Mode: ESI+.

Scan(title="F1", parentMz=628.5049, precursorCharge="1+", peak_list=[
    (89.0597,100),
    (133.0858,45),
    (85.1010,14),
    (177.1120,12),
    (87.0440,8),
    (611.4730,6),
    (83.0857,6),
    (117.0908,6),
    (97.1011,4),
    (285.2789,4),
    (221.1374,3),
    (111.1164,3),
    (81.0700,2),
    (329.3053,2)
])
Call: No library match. Formula: undetermined. By mass alone: 89.0597 C4H9O2+, 87.0440 C4H7O2+, 85.1010 C6H13+, 83.0857 C6H11+. Commonly read as 89.0597 (polyethylene glycol unit), though other structures fit. Retention time: 433 s.

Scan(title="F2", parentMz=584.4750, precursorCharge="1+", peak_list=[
    (89.0597,100,"C4H9O2+"),
    (133.0858,47,"C6H13O3+"),
    (85.1012,16,"C6H13+"),
    (177.1119,12,"C8H17O4+"),
    (567.4457,11,"C30H63O9+ loss of NH3"),
    (117.0909,7,"C6H13O2+"),
    (285.2787,5,"C18H37O2+"),
    (97.1012,5,"C7H13+"),
    (371.2268,5,"C16H35O9+"),
    (87.0441,5,"C4H7O2+"),
    (83.0856,4),
    (329.3052,3),
    (584.4700,2,"precursor"),
    (241.2523,2)
])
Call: [M+NH4]+ of C30H62O9; a weak lead is CCCCCCCCCCCCCCOCCOCCOCCOCCOCCOCCOCCOCCO or something close to it. Class: Organooxygen compounds. Retention time: 434 s.
Possible structures for C30H62O9 [M+NH4]+ (probability): CCCCCCCCCCCCCCOCCOCCOCCOCCOCCOCCOCCOCCO 0.65; none of these 0.35

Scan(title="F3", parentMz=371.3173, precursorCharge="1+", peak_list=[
    (97.0647,100,"C6H9O+"),
    (115.0755,21,"C6H11O2+"),
    (95.0855,19,"C7H11+"),
    (81.0700,17,"C6H9+"),
    (145.1013,16,"C11H13+"),
    (109.1011,11,"C8H13+"),
    (83.0855,10,"C6H11+"),
    (131.0850,9,"C10H11+"),
    (85.1012,9,"C6H13+"),
    (121.1013,8,"C9H13+"),
    (159.1169,7,"C12H15+"),
    (85.0651,7,"C5H9O+"),
    (119.0853,7,"C9H11+"),
    (79.0546,6,"C6H7+")
])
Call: Tentative composition C22H43O4+. This ion alone may not settle the call. Retention time: 426 s.

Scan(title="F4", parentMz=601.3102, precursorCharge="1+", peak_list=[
    (601.3099,100,"precursor"),
    (315.0963,38,"C12H21NaO6P+"),
    (179.0677,24,"C8H12NaO3+"),
    (499.2429,24),
    (259.0338,23,"C8H13NaO6P+"),
    (527.2371,14,"C24H41NaO9P+ loss of C4H10O"),
    (545.2478,10,"C24H43NaO10P+ loss of C4H8"),
    (443.1829,7,"C19H33NaO8P+ loss of C9H18O2"),
    (213.0281,7,"C7H11NaO4P+"),
    (471.1762,6,"C20H33NaO9P+ loss of C8H18O"),
    (177.0283,6,"C4H11NaO4P+"),
    (397.1768,3,"C18H31NaO6P+"),
    (501.2579,3),
    (369.1065,3,"C15H23NaO7P+")
])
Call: C28H51NaO10P+; most likely C28H51O10P as [M+Na]+. No structure assigned. Retention time: 446 s.

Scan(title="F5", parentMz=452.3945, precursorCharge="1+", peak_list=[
    (89.0597,100),
    (133.0857,42),
    (435.3675,19,"C24H51O6+ loss of NH3"),
    (85.1012,15,"C6H13+"),
    (239.1488,12,"C10H23O6+"),
    (177.1119,7),
    (151.0963,4),
    (83.0855,3),
    (97.1012,3),
    (107.0700,3),
    (285.2789,2),
    (195.1223,2),
    (87.0437,2)
])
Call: Likely CCCCCCCCCCCCCCOCCOCCOCCOCCOCCO or a close isomer (C24H50O6, [M+NH4]+). Class: Organooxygen compounds. Retention time: 439 s.
Possible structures for C24H50O6 [M+NH4]+ (probability): CCCCCCCCCCCCCCOCCOCCOCCOCCOCCO 0.73; none of these 0.27

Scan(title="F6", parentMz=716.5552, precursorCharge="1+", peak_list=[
    (89.0597,100,"C4H9O2+"),
    (133.0857,38,"C6H13O3+"),
    (85.1012,15,"C6H13+"),
    (87.0440,11,"C4H7O2+"),
    (177.1118,10,"C8H17O4+"),
    (117.0908,6,"C6H13O2+"),
    (83.0856,4,"C6H11+"),
    (97.1011,4,"C7H13+"),
    (95.0851,4),
    (125.0961,4),
    (81.0698,4),
    (441.9917,4),
    (209.9933,3),
    (107.0702,3)
])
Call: [M+NH4]+ of C36H74O12; a weak lead is CCCCCCCCCCCCCCOCCOCCOCCOCCOCCOCCOCCOCCOCCOCCOCCO or something close to it. Retention time: 430 s.
Possible structures for C36H74O12 [M+NH4]+ (probability): CCCCCCCCCCCCCCOCCOCCOCCOCCOCCOCCOCCOCCOCCOCCOCCO 0.68; none of these 0.32

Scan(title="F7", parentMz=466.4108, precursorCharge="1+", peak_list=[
    (89.0597,100),
    (133.0859,43),
    (85.1013,21,"C6H13+"),
    (239.1487,17,"C10H23O6+"),
    (449.3839,15,"C25H53O6+ loss of NH3"),
    (177.1121,9),
    (149.0234,5),
    (83.0857,4,"C6H11+"),
    (97.1015,4),
    (81.0698,3),
    (458.4156,3),
    (411.3701,3),
    (280.9523,3),
    (234.7590,3)
])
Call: [M+NH4]+ of C25H52O6; a weak lead is CCCCCCCCCCCCCCCOCCOCCOCCOCCOCCO or something close to it. Retention time: 458 s.
Possible structures for C25H52O6 [M+NH4]+ (probability): CCCCCCCCCCCCCCCOCCOCCOCCOCCOCCO 0.52; none of these 0.48

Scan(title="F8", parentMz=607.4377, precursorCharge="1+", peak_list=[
    (607.4337,100,"precursor"),
    (95.0854,13,"C7H11+"),
    (589.4222,13,"C39H57O4+ loss of H2O"),
    (121.1010,10,"C9H13+"),
    (109.1010,9,"C8H13+"),
    (107.0853,8,"C8H11+"),
    (81.0699,8,"C6H9+"),
    (147.1173,7,"C11H15+"),
    (133.1011,7,"C10H13+"),
    (105.0699,7,"C8H9+"),
    (435.3245,6,"C30H43O2+ loss of C9H16O3"),
    (203.1802,6,"C15H23+"),
    (119.0856,6,"C9H11+"),
    (123.1166,6,"C9H15+")
])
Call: The ion is C39H59O5+. A better scan would help confirm this. Retention time: 439 s.

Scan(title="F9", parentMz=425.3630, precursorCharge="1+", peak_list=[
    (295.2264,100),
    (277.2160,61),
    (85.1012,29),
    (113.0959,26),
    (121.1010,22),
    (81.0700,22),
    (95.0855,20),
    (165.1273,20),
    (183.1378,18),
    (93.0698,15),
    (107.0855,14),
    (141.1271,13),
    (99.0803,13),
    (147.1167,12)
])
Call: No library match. Tentative formulas, best first: C26H49O4+ (score 0.70, explains 91%). Top candidate: [M+H]+ of C26H48O4. If C26H49O4+: main product ions: 295.2264 C18H31O3+, 183.1378 C11H19O2+, 165.1273 C11H17O+, 147.1167 C11H15+, 141.1271 C9H17O+, 121.1010 C9H13+, 113.0959 C7H13O+, 107.0855 C8H11+, 99.0803 C6H11O+, 95.0855 C7H11+, 93.0698 C7H9+, 85.1012 C6H13+, 81.0700 C6H9+. Retention time: 436 s.

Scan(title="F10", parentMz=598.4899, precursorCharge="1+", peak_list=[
    (89.0598,100),
    (133.0859,47),
    (85.1013,17,"C6H13+"),
    (177.1122,14),
    (581.4620,9,"C31H65O9+ loss of NH3"),
    (97.1013,5,"C7H13+"),
    (87.0441,5,"C4H7O2+"),
    (83.0857,4),
    (371.2277,4),
    (117.0910,3),
    (299.2940,3),
    (107.0702,3),
    (111.1170,2),
    (447.3489,2)
])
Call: [M+NH4]+ of C31H64O9; a weak lead is CCCCCCCCCCCCCCCOCCOCCOCCOCCOCCOCCOCCOCCO or something close to it. Class: Organooxygen compounds. Retention time: 453 s.
Possible structures for C31H64O9 [M+NH4]+ (probability): CCCCCCCCCCCCCCCOCCOCCOCCOCCOCCOCCOCCOCCO 0.68; none of these 0.32

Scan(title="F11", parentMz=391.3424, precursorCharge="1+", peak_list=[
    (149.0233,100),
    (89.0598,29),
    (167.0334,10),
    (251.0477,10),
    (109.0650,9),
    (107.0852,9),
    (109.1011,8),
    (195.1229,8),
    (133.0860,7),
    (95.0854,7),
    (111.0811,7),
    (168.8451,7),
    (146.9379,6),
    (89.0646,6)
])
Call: The ion is C22H47O5+. Retention time: 441 s.

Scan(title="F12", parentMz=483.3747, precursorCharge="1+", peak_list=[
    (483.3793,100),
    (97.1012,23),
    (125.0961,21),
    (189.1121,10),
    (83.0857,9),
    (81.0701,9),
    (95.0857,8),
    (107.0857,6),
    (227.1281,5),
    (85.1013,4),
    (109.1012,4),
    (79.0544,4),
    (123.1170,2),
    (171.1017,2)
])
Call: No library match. Formula: undetermined. By mass alone: 123.1170 C9H15+, 109.1012 C8H13+, 107.0857 C8H11+, 97.1012 C7H13+, 95.0857 C7H11+, 85.1013 C6H13+, 83.0857 C6H11+, 81.0701 C6H9+, 79.0544 C6H7+. Retention time: 463 s.

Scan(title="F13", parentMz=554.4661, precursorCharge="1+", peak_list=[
    (89.0597,100),
    (133.0860,41),
    (225.0435,23),
    (355.0701,22),
    (285.0096,22),
    (91.0575,17),
    (177.1123,15),
    (85.1011,14,"C6H13+"),
    (299.0619,14),
    (163.1116,12,"C11H15O+"),
    (327.1996,9,"C14H31O8+"),
    (121.1018,9,"C9H13+"),
    (371.1019,8),
    (81.0702,8,"C6H9+")
])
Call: [M+NH4]+ of C29H60O8; a weak lead is CCCCCCCCCCCCCCCOCCOCCOCCOCCOCCOCCOCCO or something close to it. Retention time: 456 s.
Possible structures for C29H60O8 [M+NH4]+ (probability): CCCCCCCCCCCCCCCOCCOCCOCCOCCOCCOCCOCCO 0.42; none of these 0.58

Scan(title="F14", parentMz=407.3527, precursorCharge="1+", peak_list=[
    (295.2265,100,"C18H31O3+ loss of C8H16"),
    (277.2160,82,"C18H29O2+ loss of C8H18O"),
    (151.1117,20,"C10H15O+"),
    (81.0700,18,"C6H9+"),
    (93.0698,16,"C7H9+"),
    (95.0855,16,"C7H11+"),
    (165.1273,15,"C11H17O+"),
    (99.0803,15,"C6H11O+"),
    (107.0855,12,"C8H11+"),
    (121.1010,12,"C9H13+"),
    (95.0490,11,"C6H7O+"),
    (109.1011,10,"C8H13+"),
    (97.1011,9,"C7H13+"),
    (79.0543,9,"C6H7+")
])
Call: Tentative composition C26H47O3+. Retention time: 435 s.
Possible structures for C26H46O3 [M+H]+ (probability): 2-ethylhexyl 9-(5-pentylfuran-2-yl)nonanoate, CCCCCc1ccc(CCCCCCCCC(=O)OCC(CC)CCCC)o1 0.10; 2-ethylhexyl 8-(5-hexylfuran-2-yl)octanoate, CCCCCCc1ccc(CCCCCCCC(=O)OCC(CC)CCCC)o1 0.07; none of these 0.83

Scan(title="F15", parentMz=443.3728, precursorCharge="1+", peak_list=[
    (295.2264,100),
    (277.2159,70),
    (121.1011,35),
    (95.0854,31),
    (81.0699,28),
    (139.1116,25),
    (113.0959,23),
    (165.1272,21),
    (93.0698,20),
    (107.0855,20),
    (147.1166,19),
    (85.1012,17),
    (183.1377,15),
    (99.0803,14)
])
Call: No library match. Tentative formulas, best first: C26H51O5+ (score 0.36, explains 81%). By mass alone: 147.1166 C11H15+, 121.1011 C9H13+, 107.0855 C8H11+, 95.0854 C7H11+, 93.0698 C7H9+, 85.1012 C6H13+, 81.0699 C6H9+. Retention time: 435 s.

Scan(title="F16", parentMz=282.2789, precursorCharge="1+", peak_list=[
    (282.2787,100,"precursor"),
    (83.0856,52,"C6H11+ loss of C12H25NO"),
    (97.1011,50,"C7H13+ loss of C11H23NO"),
    (95.0854,39,"C7H11+ loss of C11H25NO"),
    (135.1167,30,"C10H15+ loss of C8H21NO"),
    (265.2517,29,"C18H33O+ loss of NH3"),
    (247.2424,29,"C18H31+ loss of H2O + NH3"),
    (81.0699,28,"C6H9+"),
    (121.1009,28,"C9H13+ loss of C9H23NO"),
    (111.1169,21,"C8H15+ loss of C10H21NO"),
    (149.1327,20,"C11H17+ loss of C7H19NO"),
    (100.0754,18,"C5H10NO+ loss of C13H26"),
    (111.0803,17,"C7H11O+ loss of C11H25N"),
    (97.0649,17,"C6H9O+ loss of C12H27N")
])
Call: A weak lead: FA 18:1 amide, C18H35NO, [M+H]+. Retention time: 432 s.

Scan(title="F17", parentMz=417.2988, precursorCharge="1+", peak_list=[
    (149.0233,100,"C8H5O3+"),
    (83.0856,18,"C6H11+"),
    (85.1012,18,"C6H13+"),
    (417.2998,6,"precursor"),
    (125.1323,4,"C9H17+"),
    (119.0856,4),
    (107.0856,3),
    (131.9911,2),
    (123.0805,2)
])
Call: C26H41O4+; most likely C26H40O4 as [M+H]+. No structure assigned. Retention time: 447 s.
Possible structures for C26H40O4 [M+H]+ (probability): CCCCCC=CCCOC(=O)c1ccccc1C(=O)OCCCCCCCCC (in silico) 0.13; none of these 0.87

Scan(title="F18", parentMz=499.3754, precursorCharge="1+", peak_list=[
    (499.3775,100,"precursor"),
    (123.0803,12,"C8H11O+"),
    (95.0855,11,"C7H11+"),
    (105.0700,4,"C8H9+"),
    (81.0701,4,"C6H9+"),
    (151.0757,4,"C9H11O2+"),
    (83.0859,3,"C6H11+"),
    (441.3374,3,"C29H45O3+ loss of C3H6O"),
    (85.1012,3,"C6H13+"),
    (313.2751,2,"C19H37O3+ loss of C13H14O"),
    (151.1475,2,"C11H19+"),
    (376.9685,2),
    (336.7161,2),
    (92.9195,2)
])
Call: Tentative composition C32H51O4+. A better scan would help confirm this. Retention time: 435 s.

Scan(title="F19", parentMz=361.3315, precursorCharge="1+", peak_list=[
    (89.0597,100),
    (151.0961,19,"C6H15O4+"),
    (85.1013,17,"C6H13+"),
    (133.0860,9),
    (91.0542,8,"C7H7+"),
    (81.0698,6,"C6H9+"),
    (107.0855,6,"C8H11+"),
    (109.0648,6,"C7H9O+"),
    (133.1012,6,"C10H13+"),
    (93.0698,6,"C7H9+"),
    (119.0853,5,"C9H11+"),
    (95.0850,5,"C7H11+"),
    (149.1325,5,"C11H17+"),
    (320.1946,4)
])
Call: Likely 2-[2-(2-pentadecoxyethoxy)ethoxy]ethanol, CCCCCCCCCCCCCCCOCCOCCOCCO or a close isomer (C21H44O4, [M+H]+). Class: Organooxygen compounds. Retention time: 437 s.
Possible structures for C21H44O4 [M+H]+ (probability): 2-[2-(2-pentadecoxyethoxy)ethoxy]ethanol, CCCCCCCCCCCCCCCOCCOCCOCCO 0.71; none of these 0.29

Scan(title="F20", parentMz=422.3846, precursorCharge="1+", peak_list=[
    (89.0598,100),
    (195.1228,32,"C8H19O5+"),
    (133.0860,31),
    (405.3584,24,"C23H49O5+ loss of NH3"),
    (85.1012,17,"C6H13+"),
    (107.0701,9,"C4H11O3+"),
    (151.0964,7,"C6H15O4+"),
    (97.1013,7,"C7H13+"),
    (83.0858,4,"C6H11+"),
    (230.0554,4),
    (166.0305,4)
])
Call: [M+NH4]+ of C23H48O5; a weak lead is 2-[2-[2-(2-pentadecoxyethoxy)ethoxy]ethoxy]ethanol, CCCCCCCCCCCCCCCOCCOCCOCCOCCO or something close to it. Class: Organooxygen compounds. Retention time: 459 s.
Possible structures for C23H48O5 [M+NH4]+ (probability): 2-[2-[2-(2-pentadecoxyethoxy)ethoxy]ethoxy]ethanol, CCCCCCCCCCCCCCCOCCOCCOCCOCCO 0.69; none of these 0.31

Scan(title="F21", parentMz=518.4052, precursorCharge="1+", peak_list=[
    (313.2736,100,"C19H37O3+"),
    (227.1278,75,"C12H19O4+"),
    (125.0961,70),
    (245.1383,60,"C12H21O5+"),
    (97.1011,57,"C7H13+"),
    (189.1119,57,"C9H17O4+"),
    (483.3673,48,"C28H51O6+ loss of H2O + NH3"),
    (83.0856,21,"C6H11+"),
    (95.0855,18,"C7H11+"),
    (107.0855,16,"C8H11+"),
    (81.0700,16,"C6H9+"),
    (171.1012,16,"C9H15O3+"),
    (109.1012,14,"C8H13+"),
    (85.1012,10,"C6H13+")
])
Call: Tentative composition C28H56NO7+. Retention time: 461 s.

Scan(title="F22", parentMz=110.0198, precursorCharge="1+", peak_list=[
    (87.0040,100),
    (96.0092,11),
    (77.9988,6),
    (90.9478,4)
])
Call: Likely magnesium adduct ion: MgC2H4N3O+. Retention time: 435 s.

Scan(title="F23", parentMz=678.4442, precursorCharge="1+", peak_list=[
    (89.0598,100,"C4H9O2+"),
    (133.0860,44,"C6H13O3+"),
    (581.4630,27,"C31H65O9+ loss of H3NO3S"),
    (85.1013,17,"C6H13+"),
    (177.1128,13,"C8H17O4+"),
    (598.4864,12),
    (184.0738,11,"C9H12O4+•"),
    (371.2269,6),
    (87.0439,6,"C4H7O2+"),
    (83.0857,4,"C6H11+"),
    (218.9958,4),
    (394.9740,4),
    (207.7789,4),
    (208.1331,3)
])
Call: C31H68NO12S+; most likely C31H64O12S as [M+NH4]+. No structure assigned. Retention time: 452 s.
Possible structures for C31H64O12S [M+NH4]+ (probability): CCCCCCCCCCCCCCCOCCOCCOCCOCCOCCOCCOCCOCCOS(=O)(=O)O (in silico) 0.17; none of these 0.83

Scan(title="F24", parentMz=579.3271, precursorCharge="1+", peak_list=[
    (262.9949,100,"C8H8O8P+"),
    (180.9894,94,"C4H6O6P+"),
    (235.0000,93,"C7H8O7P+"),
    (244.9843,36,"C8H6O7P+"),
    (152.9946,30,"C3H6O5P+"),
    (162.9789,26,"C4H4O5P+"),
    (219.0053,21,"C7H8O6P+"),
    (216.9895,16,"C7H6O6P+"),
    (145.0048,13,"C5H6O3P+"),
    (191.0102,12,"C6H8O5P+"),
    (319.0579,11),
    (207.0052,10,"C6H8O6P+"),
    (237.0518,8,"C8H14O6P+"),
    (188.9942,7,"C6H6O5P+")
])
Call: Tentative composition C28H52O10P+. Retention time: 445 s.

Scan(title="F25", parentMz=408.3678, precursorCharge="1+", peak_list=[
    (89.0597,100),
    (391.3419,46,"C22H47O5+ loss of NH3"),
    (133.0859,42),
    (195.1223,35,"C8H19O5+"),
    (85.1012,17,"C6H13+"),
    (177.1125,9),
    (151.0962,9,"C6H15O4+"),
    (97.1008,5,"C7H13+"),
    (83.0857,5,"C6H11+"),
    (121.1011,4,"C9H13+"),
    (398.3582,4),
    (245.0190,4),
    (169.8957,3),
    (80.0153,3)
])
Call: [M+NH4]+ of C22H46O5; a weak lead is 2-[2-[2-(2-tetradecoxyethoxy)ethoxy]ethoxy]ethanol, CCCCCCCCCCCCCCOCCOCCOCCOCCO or something close to it. Retention time: 440 s.
Possible structures for C22H46O5 [M+NH4]+ (probability): 2-[2-[2-(2-tetradecoxyethoxy)ethoxy]ethoxy]ethanol, CCCCCCCCCCCCCCOCCOCCOCCOCCO 0.68; none of these 0.32

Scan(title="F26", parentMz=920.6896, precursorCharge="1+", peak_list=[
    (89.0597,100,"C4H9O2+"),
    (133.0858,42,"C6H13O3+"),
    (87.0442,18,"C4H7O2+"),
    (85.1013,17,"C6H13+"),
    (177.1120,12,"C8H17O4+"),
    (117.0910,7,"C6H13O2+"),
    (83.0857,7,"C6H11+"),
    (97.1012,6,"C7H13+"),
    (313.3090,5,"C20H41O2+"),
    (920.6786,4,"precursor"),
    (131.0703,4,"C6H11O3+"),
    (221.1362,4),
    (107.0705,3),
    (453.4200,3)
])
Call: [M+NH4]+ of C46H94O16; a weak lead is CCCCCCCCCCCCCCCCOCCOCCOCCOCCOCCOCCOCCOCCOCCOCCOCCOCCOCCOCCOCCO or something close to it. Class: Organooxygen compounds. Retention time: 461 s.
Possible structures for C46H94O16 [M+NH4]+ (probability): CCCCCCCCCCCCCCCCOCCOCCOCCOCCOCCOCCOCCOCCOCCOCCOCCOCCOCCOCCOCCO 0.37; none of these 0.63

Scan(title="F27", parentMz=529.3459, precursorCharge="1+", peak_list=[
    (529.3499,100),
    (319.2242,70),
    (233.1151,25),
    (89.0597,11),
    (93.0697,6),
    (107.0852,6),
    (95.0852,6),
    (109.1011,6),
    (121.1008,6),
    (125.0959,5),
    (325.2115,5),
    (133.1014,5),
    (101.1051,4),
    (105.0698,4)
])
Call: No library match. Formula: undetermined. By mass alone: 133.1014 C10H13+, 121.1008 C9H13+, 109.1011 C8H13+, 107.0852 C8H11+, 105.0698 C8H9+, 95.0852 C7H11+, 93.0697 C7H9+, 89.0597 C4H9O2+. Commonly read as 89.0597 (polyethylene glycol unit), though other structures fit. Retention time: 437 s.

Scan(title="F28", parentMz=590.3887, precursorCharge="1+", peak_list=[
    (89.0597,100,"C4H9O2+"),
    (493.4100,56,"C27H57O7+ loss of H3NO3S"),
    (133.0856,41,"C6H13O3+"),
    (85.1013,18,"C6H13+"),
    (283.1750,10,"C12H27O7+"),
    (83.0854,9,"C6H11+"),
    (97.1011,7,"C7H13+"),
    (555.3865,7),
    (590.3829,7),
    (95.0856,6,"C7H11+"),
    (177.1112,6,"C8H17O4+"),
    (287.3043,5),
    (313.2747,5,"C19H37O3+"),
    (247.9032,5)
])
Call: Tentative composition C27H60NO10S+. Retention time: 450 s.
Possible structures for C27H56O10S [M+NH4]+ (probability): CCCCCCCCCCCCCCCOCCOCCOCCOCCOCCOCCOS(=O)(=O)O 0.49; none of these 0.51

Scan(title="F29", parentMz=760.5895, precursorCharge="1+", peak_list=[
    (89.0597,100),
    (133.0858,29),
    (177.1122,13),
    (85.1011,13,"C6H13+"),
    (87.0441,12,"C4H7O2+"),
    (117.0911,11,"C6H13O2+"),
    (97.1013,10,"C7H13+"),
    (307.0160,6),
    (95.0853,5,"C7H11+"),
    (206.2038,5),
    (83.9086,5),
    (186.7903,5)
])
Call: C42H83NO8P+; most likely C42H79O8P as [M+NH4]+. No structure assigned. A better scan would help confirm this. Retention time: 429 s.
Possible structures for C42H79O8P [M+NH4]+ (probability): CCCCCCCCC=CCCCCCCCC(=O)OCC(COP(=O)(O)OCCC)OC(=O)CCCCCCCC=CCCCCCCCC 0.09; CCCCCCCCCC=CCCCCCCCC(=O)OCC(COP(=O)(O)OC)OC(=O)CCCCCCCC=CCCCCCCCCC 0.06; none of these 0.85

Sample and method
Organism listed for the study: Homo sapiens
Acquired on: Q Exactive
Preparation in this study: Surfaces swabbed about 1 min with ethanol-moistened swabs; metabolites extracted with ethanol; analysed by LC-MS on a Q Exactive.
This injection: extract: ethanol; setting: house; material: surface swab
Title: Homechem LCMS data
Tags: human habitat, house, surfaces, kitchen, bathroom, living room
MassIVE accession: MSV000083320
